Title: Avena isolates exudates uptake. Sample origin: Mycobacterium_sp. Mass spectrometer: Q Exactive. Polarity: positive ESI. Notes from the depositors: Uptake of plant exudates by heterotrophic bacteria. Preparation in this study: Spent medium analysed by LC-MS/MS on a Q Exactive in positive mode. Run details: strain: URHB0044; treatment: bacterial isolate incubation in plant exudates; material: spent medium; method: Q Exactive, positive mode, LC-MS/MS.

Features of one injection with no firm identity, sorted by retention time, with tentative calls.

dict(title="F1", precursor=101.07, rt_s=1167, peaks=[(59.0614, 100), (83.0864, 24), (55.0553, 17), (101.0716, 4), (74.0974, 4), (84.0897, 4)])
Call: Fragments with one fitting formula: 59.0614 C2H7N2+, 55.0553 C4H7+. No confident formula. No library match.

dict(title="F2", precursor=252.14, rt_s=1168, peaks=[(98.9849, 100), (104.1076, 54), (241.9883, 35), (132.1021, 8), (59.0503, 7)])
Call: Fragments with one fitting formula: 104.1076 C5H14NO+, 59.0503 C3H7O+. Possible markers: 104.1076 (choline). No confident formula. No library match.

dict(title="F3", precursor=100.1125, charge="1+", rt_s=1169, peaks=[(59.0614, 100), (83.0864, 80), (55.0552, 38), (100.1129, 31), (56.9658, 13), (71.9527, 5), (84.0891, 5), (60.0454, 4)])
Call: Fragments with one fitting formula: 83.0864 C6H11+, 55.0552 C4H7+. No confident formula. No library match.

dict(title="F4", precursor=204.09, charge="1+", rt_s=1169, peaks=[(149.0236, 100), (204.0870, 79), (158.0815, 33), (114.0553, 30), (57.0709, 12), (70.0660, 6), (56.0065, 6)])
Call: Fragments with one fitting formula: 70.0660 C4H8N+, 57.0709 C4H9+. No confident formula. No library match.

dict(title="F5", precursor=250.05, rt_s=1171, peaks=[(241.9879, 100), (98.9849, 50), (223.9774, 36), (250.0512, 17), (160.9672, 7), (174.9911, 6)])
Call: Reads as inorganic or metal-containing ion.

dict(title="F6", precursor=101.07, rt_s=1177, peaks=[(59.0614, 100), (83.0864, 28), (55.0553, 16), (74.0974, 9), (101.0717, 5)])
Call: Fragments with one fitting formula: 59.0614 C2H7N2+. No confident formula. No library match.

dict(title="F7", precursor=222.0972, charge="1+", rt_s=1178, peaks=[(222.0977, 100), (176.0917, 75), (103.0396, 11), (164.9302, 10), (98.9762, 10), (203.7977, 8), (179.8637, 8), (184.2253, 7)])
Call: Fragments with one fitting formula: 103.0396 C4H7O3+. No confident formula. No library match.

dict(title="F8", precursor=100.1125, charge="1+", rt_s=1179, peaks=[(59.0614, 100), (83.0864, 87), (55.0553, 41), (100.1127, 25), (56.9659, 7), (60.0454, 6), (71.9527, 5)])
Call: Fragments with one fitting formula: 83.0864 C6H11+, 55.0553 C4H7+. No confident formula. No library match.

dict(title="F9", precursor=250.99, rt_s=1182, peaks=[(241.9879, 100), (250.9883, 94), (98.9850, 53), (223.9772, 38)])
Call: Reads as inorganic or metal-containing ion.

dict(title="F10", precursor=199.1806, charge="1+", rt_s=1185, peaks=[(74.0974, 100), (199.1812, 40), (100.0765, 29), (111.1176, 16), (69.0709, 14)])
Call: Fragments with one fitting formula: 111.1176 C8H15+, 100.0765 C5H10NO+, 74.0974 C4H12N+, 69.0709 C5H9+. No confident formula. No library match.

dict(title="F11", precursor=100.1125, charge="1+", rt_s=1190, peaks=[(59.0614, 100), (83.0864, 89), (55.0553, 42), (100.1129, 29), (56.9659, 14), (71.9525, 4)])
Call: Fragments with one fitting formula: 83.0864 C6H11+, 55.0553 C4H7+. No confident formula. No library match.

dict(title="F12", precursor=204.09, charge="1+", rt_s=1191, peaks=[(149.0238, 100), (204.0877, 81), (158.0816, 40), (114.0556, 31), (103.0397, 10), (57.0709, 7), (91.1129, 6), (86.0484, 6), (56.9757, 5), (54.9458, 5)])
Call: Fragments with one fitting formula: 57.0709 C4H9+. No confident formula. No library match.

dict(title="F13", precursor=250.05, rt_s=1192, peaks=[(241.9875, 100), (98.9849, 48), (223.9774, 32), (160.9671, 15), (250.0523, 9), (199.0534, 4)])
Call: Reads as inorganic or metal-containing ion.

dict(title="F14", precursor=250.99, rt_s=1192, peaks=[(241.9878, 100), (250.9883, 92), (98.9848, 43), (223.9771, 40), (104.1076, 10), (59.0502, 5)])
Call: Reads as inorganic or metal-containing ion.

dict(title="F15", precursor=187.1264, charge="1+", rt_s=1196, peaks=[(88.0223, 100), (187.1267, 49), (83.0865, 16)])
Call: Fragments with one fitting formula: 83.0865 C6H11+. No confident formula. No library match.
